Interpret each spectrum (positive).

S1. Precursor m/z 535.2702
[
439.316=4.15
455.314=100.00 C27H44NaO4+ (loss of SO3)
456.316=34.55
457.327=23.74
]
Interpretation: Ion formula probably C27H44NaO7S+. Elutes at 6.0 min.

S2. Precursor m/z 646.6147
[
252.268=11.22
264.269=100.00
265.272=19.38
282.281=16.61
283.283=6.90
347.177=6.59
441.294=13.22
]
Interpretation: Ranked ion formulas (unconfirmed): C42H80NO3+, score 0.22. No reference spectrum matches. Elutes at 10.6 min.

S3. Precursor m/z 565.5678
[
264.268=5.76 C18H34N+
281.295=20.00 C18H37N2+
282.279=100.00 C18H36NO+
283.281=12.67
299.303=12.04
309.327=10.47 C20H41N2+
310.310=63.96 C20H40NO+
311.314=18.26
327.339=23.51
565.565=5.94 C36H73N2O2+ (precursor)
]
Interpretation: Likely N-[2-(hexadecanoylamino)ethyl]octadecanamide, CCCCCCCCCCCCCCCCCC(=O)NCCNC(=O)CCCCCCCCCCCCCCC or a close isomer (C36H72N2O2, [M+H]+). Elutes at 10.6 min.
Structure candidates for C36H72N2O2 [M+H]+, most likely first: N-[2-(hexadecanoylamino)ethyl]octadecanamide, CCCCCCCCCCCCCCCCCC(=O)NCCNC(=O)CCCCCCCCCCCCCCC 73% | other 27%

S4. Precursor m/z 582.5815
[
90.976=5.60
123.041=4.30
158.962=7.11
176.068=8.52
288.290=6.59 C17H38NO2+
347.095=28.98
348.096=5.42
368.352=100.00 C23H46NO2+
369.358=20.95
370.357=4.40
564.571=9.58 C37H74NO2+ (loss of H2O)
582.582=4.51 C37H76NO3+ (precursor)
]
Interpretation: A weak lead: Cer 37:0;O2, C37H75NO3, [M+H]+. Elutes at 12.2 min.

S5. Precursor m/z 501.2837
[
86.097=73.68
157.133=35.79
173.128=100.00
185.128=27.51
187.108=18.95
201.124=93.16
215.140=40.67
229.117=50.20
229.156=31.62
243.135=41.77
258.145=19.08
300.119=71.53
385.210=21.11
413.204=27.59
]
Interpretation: Small ions: 173.128 C8H17N2O2+, 157.133 C8H17N2O+. No confident formula. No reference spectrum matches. Elutes at 3.8 min.

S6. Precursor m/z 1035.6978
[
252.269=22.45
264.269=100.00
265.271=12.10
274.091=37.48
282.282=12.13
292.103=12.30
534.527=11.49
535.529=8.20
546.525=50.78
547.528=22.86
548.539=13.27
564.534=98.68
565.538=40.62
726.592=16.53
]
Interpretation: Ion C53H99N2O17+, likely [M+H]+ of C53H98N2O17; structure open. Much of the strong signal is not assigned to this ion. Elutes at 9.0 min.

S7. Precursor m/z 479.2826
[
109.101=10.39 C8H13+
135.117=11.24 C10H15+
147.117=13.13 C11H15+
159.117=11.87 C12H15+
161.132=20.30 C12H17+
175.148=14.21 C13H19+
189.164=14.65 C14H21+
201.163=23.66 C15H21+
203.179=17.57 C15H23+
215.179=35.30 C16H23+
257.226=12.51 C19H29+
399.325=19.60 C27H43O2+ (loss of SO3)
401.341=100.00
402.345=13.13
]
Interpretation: Ion formula probably C27H43O5S+. Another ion of the same compound would help confirm this. Elutes at 6.1 min.

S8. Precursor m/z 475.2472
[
85.030=61.57
109.102=8.48 C8H13+
122.027=15.70 C3H8NO2S+
130.050=12.54 C5H8NO3+
130.086=31.91 C6H12NO2+
144.102=25.17 C7H14NO2+
151.113=18.12
164.038=17.38 C5H10NO3S+
169.122=12.63 C10H17O2+
253.143=67.63 C14H21O4+
254.147=14.38
256.155=10.74 C13H22NO4+
346.202=9.32 C20H28NO4+
475.247=100.00 C22H39N2O7S+ (precursor)
]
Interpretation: Ion C22H39N2O7S+, likely [M+H]+ of C22H38N2O7S; structure open. Elutes at 4.5 min.
Structure candidates for C22H38N2O7S [M+H]+, most likely first: CCCCCC=CC(CC(=O)OC(CC(=O)[O-])C[N+](C)(C)C)SCC(NC(C)=O)C(=O)O (in silico) 17% | other 83%

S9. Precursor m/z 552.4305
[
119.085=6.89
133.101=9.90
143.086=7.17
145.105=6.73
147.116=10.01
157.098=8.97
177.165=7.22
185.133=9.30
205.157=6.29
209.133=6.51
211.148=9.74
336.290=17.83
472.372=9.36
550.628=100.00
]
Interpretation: Small ions: 143.086 C11H11+, 133.101 C10H13+. No confident formula. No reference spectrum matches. Elutes at 11.2 min.

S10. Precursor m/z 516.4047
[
88.040=62.74 C3H6NO2+
98.097=9.57 C6H12N+
144.102=100.00 C7H14NO2+
145.103=14.70
159.116=9.05 C12H15+
213.164=8.11 C16H21+
381.315=30.88 C27H41O+
382.319=9.35
399.325=37.13 C27H43O2+
400.328=18.99
417.337=25.07 C27H45O3+ (loss of C5H9NO)
418.337=8.98
470.397=10.55
516.405=24.83 C32H54NO4+ (precursor)
]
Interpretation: Ion formula probably C32H54NO4+. Elutes at 6.0 min.
Structure candidates, most likely first: COC(=O)CCC(C)C1CCC2C3CCC4CC(OC(=O)C[N+]5(C)CCCC5)CCC4(C)C3CCC12C as [M]+ 45% | CC1CCC2(OC1)OC1CC3C4CCC5CC(OC(=O)C(N)C(C)C)CCC5(C)C4CCC3(C)C1C2C as [M+H]+ 4% | CC(=O)OCC(NC1CCC2(C)C(=CCC3C2CCC2(C)C(C(C)CCCC(C)C)CCC32)C1)C(=O)O as [M+H]+ 4% | other 47%

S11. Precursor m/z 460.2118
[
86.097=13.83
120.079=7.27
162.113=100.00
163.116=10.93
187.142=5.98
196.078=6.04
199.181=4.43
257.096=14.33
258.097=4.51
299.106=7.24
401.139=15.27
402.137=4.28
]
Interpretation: Mass differences fit C3H9N to 401.139. Small ions: 162.113 C7H16NO3+, 86.097 C5H12N+. No confident formula. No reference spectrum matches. Elutes at 4.2 min.

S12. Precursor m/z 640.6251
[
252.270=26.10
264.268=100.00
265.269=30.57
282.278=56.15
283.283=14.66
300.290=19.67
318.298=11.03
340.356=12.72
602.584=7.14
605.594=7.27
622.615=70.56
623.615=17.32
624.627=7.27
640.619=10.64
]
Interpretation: Mass differences fit H2O to 622.615. Ranked ion formulas (unconfirmed): C40H82NO4+, score 0.89. Top candidate: [M+H]+ of C40H81NO4. Under C40H82NO4+: main product ions: 622.615 C40H80NO3+, 300.290 C18H38NO2+, 282.278 C18H36NO+, 264.268 C18H34N+. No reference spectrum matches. Elutes at 11.1 min.

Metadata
Sample origin: Kyphosus hawaiiensis
MS platform: maXis
Preparation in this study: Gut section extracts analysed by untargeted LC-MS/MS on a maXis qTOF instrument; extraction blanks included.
Material: gut (foregut or midgut)
Treatment: mixed Sargassum and Gracilaria diet
Setting: farmed
Title: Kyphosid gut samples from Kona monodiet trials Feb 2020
